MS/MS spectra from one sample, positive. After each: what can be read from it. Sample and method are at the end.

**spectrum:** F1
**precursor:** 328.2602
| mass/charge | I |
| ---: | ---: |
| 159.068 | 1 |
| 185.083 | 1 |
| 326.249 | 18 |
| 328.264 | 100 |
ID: Ion formula C22H34NO+; adduct and structure open. Retention 1134 s.

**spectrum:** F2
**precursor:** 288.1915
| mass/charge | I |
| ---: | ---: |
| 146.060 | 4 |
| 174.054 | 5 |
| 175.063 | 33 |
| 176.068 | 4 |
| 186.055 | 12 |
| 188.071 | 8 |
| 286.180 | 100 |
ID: Ion formula C18H26NO2+; adduct and structure open. Retention 1094 s.

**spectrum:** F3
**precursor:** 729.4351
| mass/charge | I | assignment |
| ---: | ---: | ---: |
| 169.047 | 1 |  |
| 239.161 | 5 | C12H24NaO3+ |
| 315.105 | 33 |  |
| 316.109 | 4 |  |
| 333.116 | 4 |  |
| 385.220 | 3 |  |
| 437.324 | 45 |  |
| 438.328 | 11 |  |
| 439.329 | 2 |  |
| 531.278 | 18 |  |
| 532.281 | 4 |  |
| 583.383 | 20 |  |
| 584.386 | 6 |  |
| 729.441 | 100 | precursor |
ID: C36H66NaO13+; most likely C36H66O13 as [M+Na]+. No structure assigned. Likely class: Fatty Acyls. Estimated probability 0.88. Retention 1144 s.
Structure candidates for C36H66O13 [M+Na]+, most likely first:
CCCCCCCCCC(CC(=O)O)OC(=O)CC(CCCCCCCCC)OC1OC(C)C(O)C(O)C1OC1OC(C)C(O)C(O)C1O: 48%
none of these: 52%

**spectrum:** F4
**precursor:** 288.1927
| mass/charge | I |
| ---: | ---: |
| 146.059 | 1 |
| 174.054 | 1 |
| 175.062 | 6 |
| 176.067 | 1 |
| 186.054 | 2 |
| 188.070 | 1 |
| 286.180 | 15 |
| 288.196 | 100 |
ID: Ion formula C18H26NO2+; adduct and structure open. Retention 1230 s.

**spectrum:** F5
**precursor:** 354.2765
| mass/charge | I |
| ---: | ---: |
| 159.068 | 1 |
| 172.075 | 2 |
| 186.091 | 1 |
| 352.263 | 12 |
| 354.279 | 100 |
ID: C24H36NO+; most likely C24H35NO as [M+H]+. No structure assigned. Retention 1151 s.

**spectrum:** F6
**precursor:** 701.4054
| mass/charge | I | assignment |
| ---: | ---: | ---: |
| 169.047 | 2 | C6H10NaO4+ |
| 211.130 | 5 | C10H20NaO3+ |
| 239.161 | 3 | C12H24NaO3+ |
| 315.105 | 39 |  |
| 316.108 | 5 |  |
| 333.116 | 3 |  |
| 357.188 | 2 |  |
| 409.292 | 56 |  |
| 410.296 | 13 |  |
| 411.298 | 2 |  |
| 503.246 | 13 |  |
| 504.251 | 3 |  |
| 531.276 | 7 |  |
| 555.349 | 25 | C28H52NaO9+ (loss of C6H10O4) |
| 556.352 | 7 |  |
| 701.408 | 100 | precursor |
ID: [M+Na]+ of C34H62O13; a weak lead is CCCCCCCCCC(CC(=O)O)OC(=O)CC(CCCCCCC)OC1OC(C)C(O)C(O)C1OC1OC(C)C(O)C(O)C1O or something close to it. Likely class: Fatty Acyls. Estimated probability 0.52. Retention 1062 s.
Structure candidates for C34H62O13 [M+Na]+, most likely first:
CCCCCCCCCC(CC(=O)O)OC(=O)CC(CCCCCCC)OC1OC(C)C(O)C(O)C1OC1OC(C)C(O)C(O)C1O: 38%
none of these: 62%

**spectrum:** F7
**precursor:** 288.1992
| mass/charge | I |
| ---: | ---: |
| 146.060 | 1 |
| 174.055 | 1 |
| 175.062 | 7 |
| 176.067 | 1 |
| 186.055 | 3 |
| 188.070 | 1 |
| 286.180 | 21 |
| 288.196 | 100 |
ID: Probably not a sample metabolite as such: calcium adduct ion, CaC17H30N+. Estimated probability 0.56. Retention 1076 s.

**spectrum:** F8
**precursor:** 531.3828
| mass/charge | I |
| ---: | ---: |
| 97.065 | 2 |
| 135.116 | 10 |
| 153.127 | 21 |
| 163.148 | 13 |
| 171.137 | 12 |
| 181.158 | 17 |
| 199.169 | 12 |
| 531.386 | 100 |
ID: Tentative formulas, best first: C36H51O3+ (score 0.32, explains 100%); C33H55O3S+ (score 0.11, explains 100%); C29H55O8+ (score 0.10, explains 100%). Fragments with one fitting formula: 163.148 C12H19+, 135.116 C10H15+. Retention 1123 s.

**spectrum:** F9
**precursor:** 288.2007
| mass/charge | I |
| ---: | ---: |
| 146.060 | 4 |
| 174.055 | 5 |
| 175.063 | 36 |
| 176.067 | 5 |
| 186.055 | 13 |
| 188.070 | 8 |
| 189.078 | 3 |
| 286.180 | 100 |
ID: Probably not a sample metabolite as such: calcium adduct ion, CaC17H30N+. Estimated probability 0.56. Retention 1138 s.

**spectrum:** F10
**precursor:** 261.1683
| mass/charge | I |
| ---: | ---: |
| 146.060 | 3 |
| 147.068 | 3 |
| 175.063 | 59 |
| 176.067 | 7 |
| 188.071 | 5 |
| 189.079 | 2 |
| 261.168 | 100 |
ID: Tentative composition C16H22NO2+. The selected precursor is its M+1 isotope peak. Estimated probability 0.74. Retention 1210 s.

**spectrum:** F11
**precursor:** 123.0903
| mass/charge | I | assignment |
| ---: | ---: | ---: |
| 82.065 | 4 | C5H8N+ (loss of C2H3N) |
| 106.065 | 4 | C7H8N+ (loss of NH3) |
| 107.073 | 16 | C7H9N+• |
| 121.088 | 5 |  |
| 123.092 | 100 |  |
ID: C7H11N2+; most likely C7H10N2 as [M+H]+. No structure assigned. Estimated probability 0.88. Retention 1228 s.
Structure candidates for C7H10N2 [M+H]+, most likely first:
(3-methylphenyl)hydrazine, Cc1cccc(NN)c1: 15%
(4-methylphenyl)hydrazine, Cc1ccc(NN)cc1: 5%
1-methyl-1-phenylhydrazine, CN(N)c1ccccc1: 5%
none of these: 75%

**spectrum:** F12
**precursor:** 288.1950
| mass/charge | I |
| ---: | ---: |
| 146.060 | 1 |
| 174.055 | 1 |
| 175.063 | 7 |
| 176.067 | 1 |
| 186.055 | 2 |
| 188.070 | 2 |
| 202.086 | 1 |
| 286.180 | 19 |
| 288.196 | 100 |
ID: Ion formula C18H26NO2+; adduct and structure open. Retention 1057 s.

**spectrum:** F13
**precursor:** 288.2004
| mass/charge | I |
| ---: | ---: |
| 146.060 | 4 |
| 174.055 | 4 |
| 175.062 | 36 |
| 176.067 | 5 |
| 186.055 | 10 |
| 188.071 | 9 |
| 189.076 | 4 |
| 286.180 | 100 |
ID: Probably not a sample metabolite as such: calcium adduct ion, CaC17H30N+. Estimated probability 0.56. Retention 1196 s.

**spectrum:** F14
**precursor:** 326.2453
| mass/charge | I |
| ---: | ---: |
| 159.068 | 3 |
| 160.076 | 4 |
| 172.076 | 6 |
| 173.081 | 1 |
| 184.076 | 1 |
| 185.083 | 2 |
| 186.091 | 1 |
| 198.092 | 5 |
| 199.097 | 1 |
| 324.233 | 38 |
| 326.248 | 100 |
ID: C22H32NO+; most likely C22H31NO as [M+H]+. No structure assigned. Retention 1055 s.

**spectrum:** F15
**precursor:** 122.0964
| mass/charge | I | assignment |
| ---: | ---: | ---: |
| 106.065 | 5 | C7H8N+ (loss of CH4) |
| 107.072 | 12 | C7H9N+• |
| 122.096 | 100 | precursor |
ID: C8H12N+; most likely C8H11N as [M+H]+. No structure assigned. This scan alone may not settle the call. Estimated probability 0.73. Retention 1188 s.
Structure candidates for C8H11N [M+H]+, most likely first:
2,4,6-Trimethylpyridine, Cc1cc(C)nc(C)c1: 24%
none of these: 76%

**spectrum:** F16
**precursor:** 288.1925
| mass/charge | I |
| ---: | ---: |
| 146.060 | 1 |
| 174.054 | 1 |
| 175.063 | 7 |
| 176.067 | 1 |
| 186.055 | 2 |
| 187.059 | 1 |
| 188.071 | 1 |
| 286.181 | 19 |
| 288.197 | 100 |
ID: Ion formula C18H26NO2+; adduct and structure open. Retention 1034 s.

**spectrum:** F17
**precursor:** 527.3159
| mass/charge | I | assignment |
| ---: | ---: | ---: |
| 169.046 | 5 | C6H10NaO4+ |
| 187.058 | 5 | C6H12NaO5+ |
| 211.131 | 54 | C10H20NaO3+ |
| 212.134 | 6 |  |
| 357.188 | 49 |  |
| 358.192 | 9 |  |
| 381.261 | 63 | C20H38NaO5+ (loss of C6H10O4) |
| 382.264 | 13 |  |
| 527.319 | 100 | precursor |
ID: Likely Rha-C10-C10, CCCCCCCC(CC(=O)O)OC(=O)CC(CCCCCCC)OC1OC(C)C(O)C(O)C1O or a close isomer (C26H48O9, [M+Na]+). Likely class: Fatty Acyls. Estimated probability 0.81. Retention 1037 s.
Structure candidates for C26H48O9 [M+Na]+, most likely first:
Rha-C10-C10, CCCCCCCC(CC(=O)O)OC(=O)CC(CCCCCCC)OC1OC(C)C(O)C(O)C1O: 81%
none of these: 19%

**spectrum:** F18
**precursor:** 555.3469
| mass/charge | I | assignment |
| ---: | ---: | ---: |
| 169.047 | 5 | C6H10NaO4+ |
| 187.058 | 4 | C6H12NaO5+ |
| 211.131 | 35 | C10H20NaO3+ |
| 212.134 | 3 |  |
| 239.162 | 9 | C12H24NaO3+ |
| 357.189 | 36 |  |
| 358.193 | 6 |  |
| 385.220 | 8 |  |
| 386.224 | 2 |  |
| 409.294 | 54 |  |
| 410.297 | 13 |  |
| 411.301 | 2 |  |
| 555.352 | 100 | precursor |
ID: [M+Na]+ of C28H52O9; a weak lead is CCCCCCCCCC(CC(=O)O)OC(=O)CC(CCCCCCC)OC1OC(C)C(O)C(O)C1O or something close to it. Likely class: Fatty Acyls. Estimated probability 0.52. Retention 1123 s.
Structure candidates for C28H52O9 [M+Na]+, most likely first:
CCCCCCCCCC(CC(=O)O)OC(=O)CC(CCCCCCC)OC1OC(C)C(O)C(O)C1O: 40%
CCCCCCCCCC(CC(=O)OC(CCCCCCC)CC(=O)O)OC1OC(C)C(O)C(O)C1O: 15%
none of these: 45%

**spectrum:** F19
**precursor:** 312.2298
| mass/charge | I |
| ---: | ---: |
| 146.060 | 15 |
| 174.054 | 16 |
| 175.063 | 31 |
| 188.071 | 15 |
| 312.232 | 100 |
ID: Tentative composition C21H30NO+. Retention 1079 s.

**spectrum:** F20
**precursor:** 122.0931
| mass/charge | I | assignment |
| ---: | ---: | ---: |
| 82.065 | 5 | C5H8N+ (loss of C3H4) |
| 106.065 | 5 | C7H8N+ (loss of CH4) |
| 107.073 | 12 | C7H9N+• |
| 122.097 | 100 | precursor |
ID: C8H12N+; most likely C8H11N as [M+H]+. No structure assigned. Estimated probability 0.90. Retention 1197 s.
Structure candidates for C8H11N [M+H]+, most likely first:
N,N-Dimethylaniline, CN(C)c1ccccc1: 12%
2,4,6-Trimethylpyridine, Cc1cc(C)nc(C)c1: 6%
2,4-Dimethylaniline, Cc1ccc(N)c(C)c1: 4%
3,5-Xylidine, Cc1cc(C)cc(N)c1: 4%
none of these: 74%

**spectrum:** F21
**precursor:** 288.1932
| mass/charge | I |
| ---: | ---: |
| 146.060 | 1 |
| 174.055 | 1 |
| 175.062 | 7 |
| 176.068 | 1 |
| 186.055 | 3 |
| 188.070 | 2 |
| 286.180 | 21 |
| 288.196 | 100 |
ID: Ion formula C18H26NO2+; adduct and structure open. Retention 1147 s.

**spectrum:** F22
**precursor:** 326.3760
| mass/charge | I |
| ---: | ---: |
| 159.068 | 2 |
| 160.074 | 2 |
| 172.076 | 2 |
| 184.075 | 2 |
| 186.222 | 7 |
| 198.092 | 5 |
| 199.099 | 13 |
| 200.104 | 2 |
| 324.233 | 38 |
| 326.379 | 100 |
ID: Tentative composition C22H48N+. Retention 1033 s.

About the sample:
Source: Pseudomonas aeruginosa
Mass spectrometer: maXis
Strain: PA14
Project: Pseudomonas aeruginosa pooled metabolite extracts
Tags: Pseudomonas aeruginosa
